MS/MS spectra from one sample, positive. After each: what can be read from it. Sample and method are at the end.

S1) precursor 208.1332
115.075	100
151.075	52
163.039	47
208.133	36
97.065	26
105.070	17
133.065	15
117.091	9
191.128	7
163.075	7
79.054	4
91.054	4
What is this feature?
Small ions: 115.075 C6H11O2+, 105.070 C8H9+, 97.065 C6H9O+. No confident formula. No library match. Elutes at 194 s.

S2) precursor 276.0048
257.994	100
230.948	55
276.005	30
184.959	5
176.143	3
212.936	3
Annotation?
No confident formula. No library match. Elutes at 194 s.

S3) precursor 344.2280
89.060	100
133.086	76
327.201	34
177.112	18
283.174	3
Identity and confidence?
Small ions: 133.086 C6H13O3+, 89.060 C4H9O2+. Often a marker: 133.086 (polyethylene glycol unit), 89.060 (polyethylene glycol unit); isomers are possible. No confident formula. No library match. Elutes at 194 s.

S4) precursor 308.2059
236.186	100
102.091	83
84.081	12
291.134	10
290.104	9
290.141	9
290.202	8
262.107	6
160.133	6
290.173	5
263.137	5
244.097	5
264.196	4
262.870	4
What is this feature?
Small ions: 160.133 C8H18NO2+, 102.091 C5H12NO+, 84.081 C5H10N+. No confident formula. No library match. Elutes at 195 s.

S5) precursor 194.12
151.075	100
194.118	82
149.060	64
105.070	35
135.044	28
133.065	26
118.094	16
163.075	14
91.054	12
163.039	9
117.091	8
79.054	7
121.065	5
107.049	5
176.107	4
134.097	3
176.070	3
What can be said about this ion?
Small ions: 117.091 C6H13O2+. No confident formula. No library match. Elutes at 195 s.

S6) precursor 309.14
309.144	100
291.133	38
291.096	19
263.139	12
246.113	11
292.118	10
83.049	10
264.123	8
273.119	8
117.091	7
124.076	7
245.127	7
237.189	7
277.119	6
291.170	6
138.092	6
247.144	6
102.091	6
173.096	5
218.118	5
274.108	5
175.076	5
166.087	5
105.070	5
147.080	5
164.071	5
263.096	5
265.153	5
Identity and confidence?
Small ions: 166.087 C9H12NO2+, 138.092 C8H12NO+, 105.070 C8H9+, 102.091 C5H12NO+, 83.049 C5H7O+. No confident formula. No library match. Elutes at 196 s.

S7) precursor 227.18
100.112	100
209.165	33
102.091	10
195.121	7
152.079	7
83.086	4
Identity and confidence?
No confident formula. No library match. Elutes at 196 s.

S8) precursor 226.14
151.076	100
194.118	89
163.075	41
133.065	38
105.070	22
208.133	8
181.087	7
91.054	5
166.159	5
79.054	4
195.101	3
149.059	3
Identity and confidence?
No confident formula. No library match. Elutes at 197 s.

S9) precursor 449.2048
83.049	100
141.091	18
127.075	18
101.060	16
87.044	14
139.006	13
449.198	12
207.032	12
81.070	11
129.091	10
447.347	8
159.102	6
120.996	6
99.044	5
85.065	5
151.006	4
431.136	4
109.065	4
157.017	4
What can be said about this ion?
Small ions: 159.102 C8H15O3+, 141.091 C8H13O2+, 129.091 C7H13O2+, 127.075 C7H11O2+, 101.060 C5H9O2+, 99.044 C5H7O2+, 87.044 C4H7O2+, 85.065 C5H9O+, 83.049 C5H7O+, 81.070 C6H9+. No confident formula. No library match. Elutes at 197 s.

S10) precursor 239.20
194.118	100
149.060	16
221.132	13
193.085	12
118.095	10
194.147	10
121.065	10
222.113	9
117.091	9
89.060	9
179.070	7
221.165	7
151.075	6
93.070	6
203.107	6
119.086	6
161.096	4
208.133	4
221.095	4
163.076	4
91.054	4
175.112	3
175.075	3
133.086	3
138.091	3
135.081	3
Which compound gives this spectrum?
Small ions: 117.091 C6H13O2+, 93.070 C7H9+, 89.060 C4H9O2+. No confident formula. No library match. Elutes at 197 s.

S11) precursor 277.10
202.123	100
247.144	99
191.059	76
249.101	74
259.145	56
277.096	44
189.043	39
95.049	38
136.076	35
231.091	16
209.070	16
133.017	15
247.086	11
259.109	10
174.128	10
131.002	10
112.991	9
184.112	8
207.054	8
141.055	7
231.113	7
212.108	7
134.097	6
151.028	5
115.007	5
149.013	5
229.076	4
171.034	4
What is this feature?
Small ions: 174.128 C12H16N+, 136.076 C8H10NO+, 134.097 C9H12N+, 95.049 C6H7O+. Often a marker: 136.076 (tyrosine immonium); isomers are possible. No confident formula. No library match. Elutes at 198 s.

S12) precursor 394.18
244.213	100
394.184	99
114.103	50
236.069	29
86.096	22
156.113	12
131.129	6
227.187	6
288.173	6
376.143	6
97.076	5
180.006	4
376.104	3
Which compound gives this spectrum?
Small ions: 156.113 C7H14N3O+, 131.129 C5H15N4+, 114.103 C5H12N3+, 86.096 C5H12N+. Often a marker: 86.096 (leucine or isoleucine immonium); isomers are possible. No confident formula. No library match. Elutes at 199 s.

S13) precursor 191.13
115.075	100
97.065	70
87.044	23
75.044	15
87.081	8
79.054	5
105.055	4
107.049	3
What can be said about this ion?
Small ions: 75.044 C3H7O2+. No confident formula. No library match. Elutes at 200 s.

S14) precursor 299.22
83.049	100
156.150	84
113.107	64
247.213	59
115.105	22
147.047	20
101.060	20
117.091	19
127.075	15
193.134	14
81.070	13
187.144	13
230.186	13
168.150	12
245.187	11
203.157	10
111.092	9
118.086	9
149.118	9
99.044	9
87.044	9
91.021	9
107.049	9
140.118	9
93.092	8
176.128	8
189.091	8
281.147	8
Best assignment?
Small ions: 168.150 C9H18N3+, 156.150 C8H18N3+, 140.118 C7H14N3+, 127.075 C7H11O2+, 117.091 C6H13O2+, 113.107 C6H13N2+, 111.092 C6H11N2+, 101.060 C5H9O2+, 99.044 C5H7O2+, 87.044 C4H7O2+, 83.049 C5H7O+, 81.070 C6H9+. No confident formula. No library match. Elutes at 201 s.

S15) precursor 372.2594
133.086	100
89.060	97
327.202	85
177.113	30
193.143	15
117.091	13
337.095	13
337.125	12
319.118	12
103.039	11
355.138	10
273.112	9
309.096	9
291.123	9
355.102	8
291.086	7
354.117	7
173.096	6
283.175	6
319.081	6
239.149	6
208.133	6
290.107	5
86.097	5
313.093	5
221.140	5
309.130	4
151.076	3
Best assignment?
Small ions: 133.086 C6H13O3+, 117.091 C6H13O2+, 103.039 C4H7O3+, 89.060 C4H9O2+, 86.097 C5H12N+. Often a marker: 133.086 (polyethylene glycol unit), 89.060 (polyethylene glycol unit); isomers are possible. No confident formula. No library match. Elutes at 202 s.

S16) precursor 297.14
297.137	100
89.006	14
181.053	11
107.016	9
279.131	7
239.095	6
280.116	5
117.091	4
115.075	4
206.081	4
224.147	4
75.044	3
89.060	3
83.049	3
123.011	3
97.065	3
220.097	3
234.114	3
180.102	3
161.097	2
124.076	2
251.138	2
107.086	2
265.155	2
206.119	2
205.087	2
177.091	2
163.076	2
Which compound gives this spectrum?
Small ions: 124.076 C7H10NO+, 107.086 C8H11+, 97.065 C6H9O+, 89.060 C4H9O2+, 83.049 C5H7O+, 75.044 C3H7O2+. Often a marker: 89.060 (polyethylene glycol unit); isomers are possible. No confident formula. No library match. Elutes at 203 s.

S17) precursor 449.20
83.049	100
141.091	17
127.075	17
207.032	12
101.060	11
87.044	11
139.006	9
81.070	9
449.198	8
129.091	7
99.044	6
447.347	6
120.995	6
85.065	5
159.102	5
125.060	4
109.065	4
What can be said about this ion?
Small ions: 141.091 C8H13O2+, 129.091 C7H13O2+, 127.075 C7H11O2+, 101.060 C5H9O2+, 99.044 C5H7O2+, 87.044 C4H7O2+, 85.065 C5H9O+, 83.049 C5H7O+, 81.070 C6H9+. No confident formula. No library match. Elutes at 203 s.

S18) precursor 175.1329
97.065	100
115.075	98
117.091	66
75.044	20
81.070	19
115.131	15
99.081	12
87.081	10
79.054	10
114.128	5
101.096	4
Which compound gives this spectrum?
Small ions: 117.091 C6H13O2+, 115.075 C6H11O2+, 114.128 C7H16N+, 99.081 C6H11O+, 87.081 C5H11O+, 75.044 C3H7O2+. No confident formula. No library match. Elutes at 203 s.

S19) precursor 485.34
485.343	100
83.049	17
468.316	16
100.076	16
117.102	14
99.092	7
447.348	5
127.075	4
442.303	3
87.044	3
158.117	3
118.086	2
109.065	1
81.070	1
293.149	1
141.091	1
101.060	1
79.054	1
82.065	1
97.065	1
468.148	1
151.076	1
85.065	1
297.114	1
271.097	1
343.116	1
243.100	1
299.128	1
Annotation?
Small ions: 151.076 C9H11O2+, 141.091 C8H13O2+, 127.075 C7H11O2+, 118.086 C5H12NO2+, 117.102 C5H13N2O+, 109.065 C7H9O+, 101.060 C5H9O2+, 100.076 C5H10NO+, 99.092 C5H11N2+, 97.065 C6H9O+, 87.044 C4H7O2+, 83.049 C5H7O+, 82.065 C5H8N+, 81.070 C6H9+, 79.054 C6H7+. No confident formula. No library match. Elutes at 205 s.

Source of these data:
Source given for the study: environmental samples
Mass spectrometer: Q Exactive
Preparation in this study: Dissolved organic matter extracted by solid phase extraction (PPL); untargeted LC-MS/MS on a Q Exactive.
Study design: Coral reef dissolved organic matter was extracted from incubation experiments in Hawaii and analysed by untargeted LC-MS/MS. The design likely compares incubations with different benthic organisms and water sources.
Extract: solid phase extraction PPL
Setting: coral reef incubation experiment
Material: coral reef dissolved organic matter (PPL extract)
Dataset: Coral reef DOM - REACTOME Hawaii 2017
Repository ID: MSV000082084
